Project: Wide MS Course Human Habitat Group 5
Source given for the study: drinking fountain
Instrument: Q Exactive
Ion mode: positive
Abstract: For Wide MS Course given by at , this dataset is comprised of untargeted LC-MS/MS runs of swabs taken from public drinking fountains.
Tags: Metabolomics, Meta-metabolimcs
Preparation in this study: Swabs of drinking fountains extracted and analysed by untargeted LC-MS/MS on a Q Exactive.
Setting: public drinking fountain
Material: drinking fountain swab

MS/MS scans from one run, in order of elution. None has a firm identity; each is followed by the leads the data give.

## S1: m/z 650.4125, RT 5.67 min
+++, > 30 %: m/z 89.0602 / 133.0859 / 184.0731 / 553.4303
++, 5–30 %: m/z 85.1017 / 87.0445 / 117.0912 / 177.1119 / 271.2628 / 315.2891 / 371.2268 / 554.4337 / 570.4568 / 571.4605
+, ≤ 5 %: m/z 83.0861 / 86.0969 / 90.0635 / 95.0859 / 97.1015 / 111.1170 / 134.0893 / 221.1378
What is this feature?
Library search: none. No formula scored well. Neutral losses: SO3 to 570.4568. By mass alone: 133.0859 C6H13O3+, 117.0912 C6H13O2+, 89.0602 C4H9O2+, 87.0445 C4H7O2+, 85.1017 C6H13+. Often a marker: 133.0859 (polyethylene glycol unit), 89.0602 (polyethylene glycol unit); isomers are possible.

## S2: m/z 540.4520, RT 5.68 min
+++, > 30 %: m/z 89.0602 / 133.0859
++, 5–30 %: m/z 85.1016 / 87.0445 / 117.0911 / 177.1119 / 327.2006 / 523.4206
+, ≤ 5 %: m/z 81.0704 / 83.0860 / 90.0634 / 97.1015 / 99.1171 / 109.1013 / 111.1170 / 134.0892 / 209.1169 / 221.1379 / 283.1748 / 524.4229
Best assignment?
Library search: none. No formula scored well. By mass alone: 133.0859 C6H13O3+, 117.0911 C6H13O2+, 89.0602 C4H9O2+, 87.0445 C4H7O2+, 85.1016 C6H13+. Often a marker: 133.0859 (polyethylene glycol unit), 89.0602 (polyethylene glycol unit); isomers are possible.

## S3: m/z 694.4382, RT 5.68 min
+++, > 30 %: m/z 89.0602 [C4H9O2+] / 133.0859 [C6H13O3+]
++, 5–30 %: m/z 81.0704 [C6H9+] / 83.0861 [C6H11+] / 85.1017 [C6H13+] / 87.0446 [C4H7O2+] / 95.0860 [C7H11+] / 97.1016 [C7H13+] / 117.0912 [C6H13O2+] / 177.1120 [C8H17O4+] / 184.0732 [C9H12O4+•] / 271.2630 [C17H35O2+] / 307.2628 [C20H35O2+] / 315.2888 [C19H39O3+] / 415.2534 [C18H39O10+] / 597.4563 [C31H65O10+ (loss of H3NO3S)] / 598.4607 / 614.4835 / 615.4868
+, ≤ 5 %: m/z 90.0635 / 93.0703 [C7H9+] / 107.0858 [C8H11+] / 109.1014 [C8H13+] / 111.1173 / 125.0963 / 134.0892 / 221.1372 / 447.3466
What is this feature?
Likely formula C31H64O13S ([M+NH4]+, ion C31H68NO13S+).
Chance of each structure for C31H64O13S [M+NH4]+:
CCCCCCCCCCCCCOCCOCCOCCOCCOCCOCCOCCOCCOCCOS(=O)(=O)O: 0.35
not listed: 0.65

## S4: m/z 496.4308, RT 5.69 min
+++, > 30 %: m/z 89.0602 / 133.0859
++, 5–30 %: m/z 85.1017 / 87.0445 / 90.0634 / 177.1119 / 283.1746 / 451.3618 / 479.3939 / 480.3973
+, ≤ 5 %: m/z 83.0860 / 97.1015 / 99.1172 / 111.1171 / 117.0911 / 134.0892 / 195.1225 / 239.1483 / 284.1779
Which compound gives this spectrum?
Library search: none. No formula scored well. By mass alone: 133.0859 C6H13O3+, 89.0602 C4H9O2+, 87.0445 C4H7O2+, 85.1017 C6H13+. Often a marker: 133.0859 (polyethylene glycol unit), 89.0602 (polyethylene glycol unit); isomers are possible.

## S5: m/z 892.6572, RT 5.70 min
+++, > 30 %: m/z 89.0602 [C4H9O2+] / 133.0859 [C6H13O3+]
++, 5–30 %: m/z 85.1017 [C6H13+] / 87.0445 [C4H7O2+] / 117.0912 [C6H13O2+] / 177.1120 [C8H17O4+]
+, ≤ 5 %: m/z 83.0860 [C6H11+] / 90.0634 / 97.1016 [C7H13+] / 111.1172 / 131.0703 [C6H11O3+] / 285.2782 [C18H37O2+] / 447.3466 / 892.6578 [precursor]
Best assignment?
Tentatively CCCCCCCCCCCCCCOCCOCCOCCOCCOCCOCCOCCOCCOCCOCCOCCOCCOCCOCCOCCO or a related isomer (C44H90O16, [M+NH4]+).
Chance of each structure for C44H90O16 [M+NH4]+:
CCCCCCCCCCCCCCOCCOCCOCCOCCOCCOCCOCCOCCOCCOCCOCCOCCOCCOCCOCCO: 0.33
not listed: 0.67

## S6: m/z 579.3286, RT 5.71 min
+++, > 30 %: m/z 180.9894 [C4H6O6P+] / 234.9998 [C7H8O7P+] / 262.9948 [C8H8O8P+]
++, 5–30 %: m/z 145.0047 [C5H6O3P+] / 152.9946 [C3H6O5P+] / 162.9789 [C4H4O5P+] / 191.0102 [C6H8O5P+] / 216.9892 [C7H6O6P+] / 219.0051 [C7H8O6P+] / 237.0518 [C8H14O6P+] / 244.9841 [C8H6O7P+] / 263.9981 / 293.1143 [C12H22O6P+] / 319.0572 / 375.1200 / 393.1299 [C16H26O9P+] / 449.1928 [C20H34O9P+]
+, ≤ 5 %: m/z 181.9926 / 188.9945 [C6H6O5P+] / 198.9998 / 207.0052 [C6H8O6P+] / 236.0033 / 275.0674 / 291.0623 / 320.0606 / 450.1959
Annotation?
Tentative composition C28H52O10P+.

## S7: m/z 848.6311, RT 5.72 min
+++, > 30 %: m/z 89.0602 [C4H9O2+] / 133.0859 [C6H13O3+]
++, 5–30 %: m/z 85.1017 [C6H13+] / 87.0445 [C4H7O2+] / 97.1015 [C7H13+] / 117.0911 [C6H13O2+] / 177.1119 [C8H17O4+]
+, ≤ 5 %: m/z 83.0860 [C6H11+] / 90.0634 / 131.0703 [C6H11O3+] / 134.0892 / 221.1379 / 285.2783 [C18H37O2+]
What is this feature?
Likely formula C42H86O15 ([M+NH4]+, ion C42H90NO15+). Class: Organooxygen compounds.
Chance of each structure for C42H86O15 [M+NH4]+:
CCCCCCCCCCCCCCOCCOCCOCCOCCOCCOCCOCCOCCOCCOCCOCCOCCOCCOCCO: 0.47
not listed: 0.53

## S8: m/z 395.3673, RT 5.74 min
+++, > 30 %: m/z 81.0704 [C6H9+] / 89.0601 / 95.0859 [C7H11+] / 133.1012 [C10H13+] / 145.1010 [C11H13+] / 147.1166 [C11H15+] / 159.1166 [C12H15+] / 378.2975 / 395.3670 [precursor]
++, 5–30 %: m/z 83.0860 [C6H11+] / 85.1016 [C6H13+] / 93.0703 [C7H9+] / 97.1015 [C7H13+] / 105.0701 [C8H9+] / 107.0857 [C8H11+] / 109.1013 [C8H13+] / 111.1170 [C8H15+] / 119.0856 [C9H11+] / 121.1012 [C9H13+] / 123.1169 [C9H15+] / 131.0854 [C10H11+] / 133.0859 / 135.1167 [C10H15+] / 157.1010 [C12H13+] / 161.1324 [C12H17+] / 173.1322 [C13H17+] / 195.1224 / 199.1478 [C15H19+]
Identity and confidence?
Tentative composition C29H47+. Class: Steroids and steroid derivatives.
Chance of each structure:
Ikshusterol, CCC(CCC(C)C1CCC2C3C(O)C=C4CC(O)CCC4(C)C3CCC12C)C(C)C as [M+H-2H2O]+: 0.19
Stigmast-4-ene-3,6-diol, CCC(CCC(C)C1CCC2C3CC(O)C4=CC(O)CCC4(C)C3CCC12C)C(C)C as [M+H-2H2O]+: 0.04
CCC(CCC(C)C1CCC2C3C=CC4=CC=CCC4(C)C3CCC12C)C(C)C as [M+H]+: 0.04
not listed: 0.73

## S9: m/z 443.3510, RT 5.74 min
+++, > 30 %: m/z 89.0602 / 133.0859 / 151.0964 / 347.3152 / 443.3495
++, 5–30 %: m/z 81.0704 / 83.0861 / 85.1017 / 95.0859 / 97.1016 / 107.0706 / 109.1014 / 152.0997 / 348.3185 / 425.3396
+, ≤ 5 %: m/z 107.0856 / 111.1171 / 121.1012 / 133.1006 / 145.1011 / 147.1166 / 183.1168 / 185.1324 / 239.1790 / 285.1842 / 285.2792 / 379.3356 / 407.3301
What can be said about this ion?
Tentative composition C29H47O3+. This spectrum alone may not be enough to confirm it.

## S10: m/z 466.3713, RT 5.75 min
+++, > 30 %: m/z 87.0445 [C4H7O2+] / 89.0602 / 103.0393 [C4H7O3+] / 133.0859
++, 5–30 %: m/z 81.0704 [C6H9+] / 85.1017 [C6H13+] / 88.0479 / 95.0859 [C7H11+] / 97.1016 [C7H13+] / 103.0757 [C5H11O2+] / 109.1014 [C8H13+] / 121.0860 [C5H13O3+] / 131.0704 [C6H11O3+] / 177.1123 / 207.1223 [C9H19O5+] / 239.1486 [C10H23O6+]
+, ≤ 5 %: m/z 83.0861 [C6H11+] / 85.0765 / 97.0651 / 107.0858 / 125.0598 / 135.1167 / 147.0651 / 195.1227 / 235.1169 / 253.1281 / 447.3473 / 451.3618
Which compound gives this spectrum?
Tentative composition C24H52NO7+.
Chance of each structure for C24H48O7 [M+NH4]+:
CCCCCCCCCCCCCCOCCOCCOCCOCCOCC(=O)O: 0.31
not listed: 0.69

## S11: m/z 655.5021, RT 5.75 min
+++, > 30 %: m/z 89.0602 [C4H9O2+] / 133.0859 [C6H13O3+]
++, 5–30 %: m/z 81.0704 [C6H9+] / 83.0861 [C6H11+] / 85.1017 [C6H13+] / 87.0445 [C4H7O2+] / 95.0859 [C7H11+] / 97.1016 [C7H13+] / 111.1170 [C8H15+] / 117.0911 [C6H13O2+] / 177.1119 [C8H17O4+]
+, ≤ 5 %: m/z 90.0634 / 93.0703 / 107.0857 [C8H11+] / 109.1014 [C8H13+] / 121.1013 / 125.0960 / 131.0704 / 134.0892 / 285.2786 / 447.3467 / 611.4716
Which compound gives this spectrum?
Tentative composition C34H71O11+. This ion alone may not settle the call.

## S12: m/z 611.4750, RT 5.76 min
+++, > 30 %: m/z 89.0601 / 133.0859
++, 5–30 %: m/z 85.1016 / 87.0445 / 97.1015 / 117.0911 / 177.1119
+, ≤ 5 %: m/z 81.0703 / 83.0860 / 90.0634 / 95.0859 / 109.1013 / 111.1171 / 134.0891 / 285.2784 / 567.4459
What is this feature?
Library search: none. No formula scored well. By mass alone: 133.0859 C6H13O3+, 117.0911 C6H13O2+, 97.1015 C7H13+, 89.0601 C4H9O2+, 87.0445 C4H7O2+, 85.1016 C6H13+. Often a marker: 133.0859 (polyethylene glycol unit), 89.0601 (polyethylene glycol unit); isomers are possible.

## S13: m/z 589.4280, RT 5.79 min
+++, > 30 %: m/z 411.3615 / 589.4279 [precursor]
++, 5–30 %: m/z 81.0704 [C6H9+]
+, ≤ 5 %: m/z 85.1017 / 87.0445 / 89.0601 [C4H9O2+] / 93.0702 / 95.0859 [C7H11+] / 107.0859 / 109.1014 [C8H13+] / 110.0714 / 117.0912 [C6H13O2+] / 133.0857 / 133.1011 / 313.2736 [C19H37O3+] / 429.3731 [C29H49O2+]
What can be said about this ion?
Tentatively CCCCCCCCCCCCCCOCCOCCOCCOCCOCCOCCOCCOCCO or a related isomer (C30H62O9, [M+Na]+). Class: Organooxygen compounds. This ion alone may not settle the call.

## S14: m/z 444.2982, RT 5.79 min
+++, > 30 %: m/z 89.0601 [C4H9O2+] / 133.0858 [C6H13O3+] / 151.0963 [C6H15O4+] / 347.3150 [C20H43O4+ (loss of H3NO3S)]
++, 5–30 %: m/z 85.1016 [C6H13+] / 107.0705 [C4H11O3+] / 152.0997 / 348.3184
+, ≤ 5 %: m/z 90.0634 / 97.1015 / 285.2783
What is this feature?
Likely 2-[2-(2-tetradecoxyethoxy)ethoxy]ethyl hydrogen sulfate, CCCCCCCCCCCCCCOCCOCCOCCOS(=O)(=O)O or a close isomer (C20H42O7S, [M+NH4]+). Class: Organic sulfuric acids and derivatives.
Chance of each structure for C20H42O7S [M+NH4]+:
2-[2-(2-tetradecoxyethoxy)ethoxy]ethyl hydrogen sulfate, CCCCCCCCCCCCCCOCCOCCOCCOS(=O)(=O)O: 0.72
not listed: 0.28

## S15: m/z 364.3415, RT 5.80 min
+++, > 30 %: m/z 89.0601 / 151.0963 [C6H15O4+]
++, 5–30 %: m/z 85.1016 [C6H13+] / 107.0705 [C4H11O3+] / 133.0858 / 152.0997 / 347.3151 [C20H43O4+ (loss of NH3)]
+, ≤ 5 %: m/z 90.0634 / 348.3183
Annotation?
Tentatively 2-[2-(2-tetradecoxyethoxy)ethoxy]ethanol, CCCCCCCCCCCCCCOCCOCCOCCO or a related isomer (C20H42O4, [M+NH4]+). Class: Organooxygen compounds.
Chance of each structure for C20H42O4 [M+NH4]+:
2-[2-(2-tetradecoxyethoxy)ethoxy]ethanol, CCCCCCCCCCCCCCOCCOCCOCCO: 0.61
not listed: 0.39
